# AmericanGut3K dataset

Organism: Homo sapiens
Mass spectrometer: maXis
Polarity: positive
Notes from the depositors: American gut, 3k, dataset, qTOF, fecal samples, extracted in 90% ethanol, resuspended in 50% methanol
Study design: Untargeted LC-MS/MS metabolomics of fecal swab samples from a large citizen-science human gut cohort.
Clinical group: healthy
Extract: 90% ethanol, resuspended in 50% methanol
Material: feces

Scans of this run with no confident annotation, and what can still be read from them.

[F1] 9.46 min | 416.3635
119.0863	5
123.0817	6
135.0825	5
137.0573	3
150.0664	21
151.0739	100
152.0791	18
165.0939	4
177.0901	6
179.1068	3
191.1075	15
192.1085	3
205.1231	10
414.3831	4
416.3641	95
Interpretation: By mass alone: 123.0817 C8H11O+. Formula candidates: C26H46N3O+ (score 0.17, explains 56%). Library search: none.

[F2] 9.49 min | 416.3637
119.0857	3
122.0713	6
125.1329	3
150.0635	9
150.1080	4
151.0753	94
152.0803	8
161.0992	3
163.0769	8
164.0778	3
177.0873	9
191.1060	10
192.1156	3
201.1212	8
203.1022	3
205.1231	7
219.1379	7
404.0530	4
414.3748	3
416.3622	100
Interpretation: Formula candidates: C26H46N3O+ (score 0.15, explains 49%). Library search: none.

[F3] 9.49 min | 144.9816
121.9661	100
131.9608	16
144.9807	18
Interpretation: Likely inorganic or metal-containing ion. Confidence 0.80.

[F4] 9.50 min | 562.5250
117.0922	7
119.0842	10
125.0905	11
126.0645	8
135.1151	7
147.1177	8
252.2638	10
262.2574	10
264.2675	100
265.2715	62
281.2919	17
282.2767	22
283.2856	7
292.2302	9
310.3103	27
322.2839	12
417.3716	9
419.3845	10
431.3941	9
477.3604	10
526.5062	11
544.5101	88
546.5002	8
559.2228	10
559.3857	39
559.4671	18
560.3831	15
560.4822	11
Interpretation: Precursor loses 2 H2O to 526.5062. By mass alone: 117.0922 C6H13O2+. No confident formula. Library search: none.

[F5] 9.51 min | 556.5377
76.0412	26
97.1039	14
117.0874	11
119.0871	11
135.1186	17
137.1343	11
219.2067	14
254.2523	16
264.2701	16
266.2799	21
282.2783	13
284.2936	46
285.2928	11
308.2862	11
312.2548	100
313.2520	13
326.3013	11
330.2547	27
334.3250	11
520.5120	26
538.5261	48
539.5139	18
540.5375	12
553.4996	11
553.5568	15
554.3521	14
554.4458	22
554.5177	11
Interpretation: Precursor loses NH3 to 539.5139, H2O to 538.5261. No confident formula. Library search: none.

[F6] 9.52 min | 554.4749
76.0410	21
97.1007	12	C7H13+
111.1159	13	C8H15+
137.1341	16
145.0914	10
149.1313	12	C11H17+
153.1393	11
219.2140	10
227.2020	9	C14H27O2+
237.2179	17
264.2686	52	C18H34N+
265.2505	12	C18H33O+
268.2634	10	C17H34NO+
281.2446	13	C18H33O2+
282.2529	12
282.2790	35	C18H36NO+
283.2765	10
312.2527	100	C18H34NO3+
313.2581	15
326.2617	15
330.2637	28	C18H36NO4+
518.5016	18
519.4837	14
520.5064	14
521.5106	11
536.5056	12
538.5178	44
551.6408	20
Interpretation: Best ion formula, uncertain: C33H64NO5+. Confidence 0.55.
Candidates for C33H63NO5 [M+H]+, with the chance of each: Topostin B-553, CCCCCCCCCCCCCC(CC(=O)NCC(=O)O)OC(=O)CCCCCCCCCCCC(C)C: 0.15; 2-(7-icosanoyloxyundecanoylamino)acetic acid, CCCCCCCCCCCCCCCCCCCC(=O)OC(CCCC)CCCCCC(=O)NCC(=O)O: 0.05; 2-(9-tetradecanoyloxyheptadecanoylamino)acetic acid, CCCCCCCCCCCCCC(=O)OC(CCCCCCCC)CCCCCCCC(=O)NCC(=O)O: 0.05; 2-(9-tridecanoyloxyoctadecanoylamino)acetic acid, CCCCCCCCCCCCC(=O)OC(CCCCCCCCC)CCCCCCCC(=O)NCC(=O)O: 0.04; 2-(9-decanoyloxyhenicosanoylamino)acetic acid, CCCCCCCCCCCCC(CCCCCCCC(=O)NCC(=O)O)OC(=O)CCCCCCCCC: 0.04; not listed: 0.67

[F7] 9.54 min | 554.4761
95.0839	9	C7H11+
99.0817	10	C6H11O+
111.1173	9	C8H15+
124.0875	12
135.1173	9	C10H15+
237.2243	9
252.2642	19
264.2676	100	C18H34N+
265.2704	17
271.2779	13
282.2768	63	C18H36NO+
283.2782	10
300.2867	30	C18H38NO2+
312.2500	48	C18H34NO3+
313.2597	9
318.2988	20	C18H40NO3+
326.2657	9	C19H36NO3+
330.2669	17
344.2800	8	C19H38NO4+
518.4777	10
519.4905	9
520.5158	13
535.4836	10
536.5061	59
537.5043	16
538.5189	48
539.5212	21
552.3884	9
Interpretation: Tentatively CC(C)CCCCCCCCCCCC(=O)OC(CCCCCCCCCCC(C)C)CC(=O)NCC(=O)O or a related isomer (C33H63NO5, [M+H]+). This scan alone may not settle the call. Confidence 0.52.
Candidates for C33H63NO5 [M+H]+, with the chance of each: CC(C)CCCCCCCCCCCC(=O)OC(CCCCCCCCCCC(C)C)CC(=O)NCC(=O)O: 0.14; Topostin B-553, CCCCCCCCCCCCCC(CC(=O)NCC(=O)O)OC(=O)CCCCCCCCCCCC(C)C: 0.09; not listed: 0.77

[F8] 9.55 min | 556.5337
76.0419	7
90.0567	6
124.0906	6
173.1263	6
252.2678	16	C17H34N+
253.2740	10
264.2665	99	C18H34N+
265.2718	27
270.2755	7
282.2793	44	C18H36NO+
283.2788	7
298.2716	6	C18H36NO2+
300.2915	25	C18H38NO2+
312.2538	16
318.3009	8	C18H40NO3+
506.4963	8	C33H64NO2+ (CH6O2 lost)
507.5036	5
518.4896	24
519.4973	8
520.5041	11	C34H66NO2+ (2 H2O lost)
536.4353	5
536.5020	100
537.5090	21
538.5168	43	C34H68NO3+ (H2O lost)
539.5223	18
554.4738	11
554.5074	15
556.5290	99	C34H70NO4+ precursor
Interpretation: The ion is C34H70NO4+. Confidence 1.00.

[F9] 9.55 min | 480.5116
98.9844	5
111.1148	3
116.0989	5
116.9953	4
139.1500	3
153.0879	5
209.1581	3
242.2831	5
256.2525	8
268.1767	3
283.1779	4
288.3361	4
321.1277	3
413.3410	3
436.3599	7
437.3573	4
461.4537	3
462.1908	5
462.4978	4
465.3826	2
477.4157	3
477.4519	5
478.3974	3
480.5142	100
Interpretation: Best ion formula, uncertain: C32H66NO+. This scan alone may not settle the call.

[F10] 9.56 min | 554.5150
237.2195	5	C16H29O+
247.2477	3
252.2680	31	C17H34N+
253.2708	6
254.2731	3
264.2673	100	C18H34N+
265.2722	19
266.2759	4
282.2769	20	C18H36NO+
283.2804	4
300.2923	7	C18H38NO2+
312.2509	9	C18H34NO3+
330.2597	5	C18H36NO4+
506.4999	6
507.4988	5
518.4907	30	C34H64NO2+ (2 H2O lost)
519.4995	15
520.5102	5
536.5018	95	C34H66NO3+ (H2O lost)
537.5077	33
538.5187	17
539.5289	5
554.5112	7	C34H68NO4+ precursor
Interpretation: Tentatively the lipid Cer 34:1;O3 (C34H67NO4, [M+H]+). Confidence 0.50.

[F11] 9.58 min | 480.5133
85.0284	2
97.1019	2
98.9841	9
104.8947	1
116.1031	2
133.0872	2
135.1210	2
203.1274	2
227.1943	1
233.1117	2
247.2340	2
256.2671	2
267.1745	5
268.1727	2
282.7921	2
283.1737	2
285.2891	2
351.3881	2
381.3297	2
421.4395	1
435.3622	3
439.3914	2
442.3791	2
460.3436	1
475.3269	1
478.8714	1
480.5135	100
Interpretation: Best ion formula, uncertain: C32H66NO+. This scan alone may not settle the call.

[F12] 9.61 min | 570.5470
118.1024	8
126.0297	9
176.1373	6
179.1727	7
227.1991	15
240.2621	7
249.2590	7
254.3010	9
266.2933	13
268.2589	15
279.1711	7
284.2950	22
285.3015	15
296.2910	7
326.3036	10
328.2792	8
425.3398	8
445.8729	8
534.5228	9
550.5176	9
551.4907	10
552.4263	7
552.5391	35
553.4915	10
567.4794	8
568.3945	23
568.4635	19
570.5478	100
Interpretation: The ion is C35H72NO4+. This scan alone may not settle the call.

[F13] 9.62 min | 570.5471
87.0411	4
109.1000	6	C8H13+
123.1175	13	C9H15+
150.1353	3
167.0768	4
235.1594	6
252.2325	4	C16H30NO+
254.2810	5	C17H36N+
266.2852	10	C18H36N+
280.3051	6
283.1741	3
284.2945	24	C18H38NO+
285.3058	6
302.3035	5	C18H40NO2+
326.3047	4	C20H40NO2+
440.3004	4
511.0236	4
516.3525	4
520.9921	4
534.5356	8
535.1253	3
535.5345	4
552.3464	4
552.5313	28	C35H70NO3+ (H2O lost)
553.5367	22
567.4409	7
568.5729	4
570.5468	100	C35H72NO4+ precursor
Interpretation: Probably Cer 35:0;O3, C35H71NO4, as [M+H]+. Confidence 0.74.

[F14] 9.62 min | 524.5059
83.0830	6
130.0752	6
196.1718	5
197.1875	5	C13H25O+
238.2581	24
242.2526	5
250.2174	16	C16H28NO+
250.2525	100	C17H32N+
251.2559	25
252.2538	5
260.2073	6
285.1544	7
287.2243	7
355.2107	6
424.3654	5
481.5190	11
488.4719	14
489.4550	7
493.3706	6
505.9936	6
506.4920	77	C33H64NO2+ (H2O lost)
507.4520	5
507.5002	42
508.4404	8
508.5077	17
509.3920	6
512.8299	8
522.6006	36
Interpretation: Likely formula C33H65NO3 ([M+H]+, ion C33H66NO3+). Confidence 0.80.

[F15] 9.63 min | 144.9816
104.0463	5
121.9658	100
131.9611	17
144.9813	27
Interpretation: Likely inorganic or metal-containing ion. Confidence 0.80.

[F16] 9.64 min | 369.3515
79.0557	5	C6H7+
81.0708	7	C6H9+
91.0551	5	C7H7+
95.0846	5	C7H11+
109.1016	8	C8H13+
131.0859	5	C10H11+
133.1018	5	C10H13+
135.1208	5
147.1156	8	C11H15+
149.1283	6
151.1499	4
161.1308	19	C12H17+
177.1614	4
193.1927	5	C14H25+
201.1639	10	C15H21+
203.1736	6
213.0761	6
220.2130	4
233.0651	7
233.2234	7	C17H29+
243.2094	5	C18H27+
244.2103	5
259.2343	5
262.2552	5
287.2830	9
288.2332	5
312.8729	5
369.3497	100	C27H45+ precursor
Interpretation: Best ion formula, uncertain: C27H45+. Confidence 0.84.
Candidates, with the chance of each: Cholesterol, CC(C)CCCC(C)C1CCC2C3CC=C4CC(O)CCC4(C)C3CCC12C as [M+H-H2O]+: 0.07; CC(C)=CCCC(C)C1CCC2C3CC=C4CCCCC4(C)C3CCC12C as [M+H]+: 0.05; not listed: 0.88

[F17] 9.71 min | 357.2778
81.0688	10	C6H9+
97.1024	10	C7H13+
119.0890	5
133.1019	24	C10H13+
135.0760	5
151.1505	9
161.1304	5
163.1129	8	C11H15O+
163.1468	6	C12H19+
169.0954	7
175.1612	10
177.1259	6	C12H17O+
181.1267	5
187.1436	6
195.1375	6	C12H19O2+
201.1686	8
209.1444	6
215.1773	10	C16H23+
216.1820	6
235.1664	5	C15H23O2+
247.1659	5
248.1685	4
249.1889	6
257.1916	5	C18H25O+
261.1832	8	C17H25O2+ (C7H12 lost)
275.2052	9
357.2780	100	C24H37O2+ precursor
Interpretation: Tentatively the lipid FA 24:6 (C24H36O2, [M+H]+). This scan alone may not settle the call. Confidence 0.54.

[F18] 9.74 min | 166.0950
83.0604	5	C4H7N2+ (C4H5NO lost)
84.0455	20	C4H6NO+ (C4H6N2 lost)
124.0872	81	C6H10N3+ (C2H2O lost)
125.0822	5
147.0939	6
149.0687	7
166.0963	100	C8H12N3O+ precursor
Interpretation: Likely formula C8H11N3O ([M+H]+, ion C8H12N3O+). Confidence 0.87.
Candidates for C8H11N3O [M+H]+, with the chance of each: CC(=O)Nc1ccc(C)c(N)n1 (in silico): 0.08; CC(=O)Nc1cc(C)cc(N)n1 (in silico): 0.04; CC(=O)Nc1nc(N)ccc1C (in silico): 0.03; not listed: 0.85

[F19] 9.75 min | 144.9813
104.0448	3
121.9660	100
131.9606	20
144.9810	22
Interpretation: Likely inorganic or metal-containing ion. Confidence 0.80.
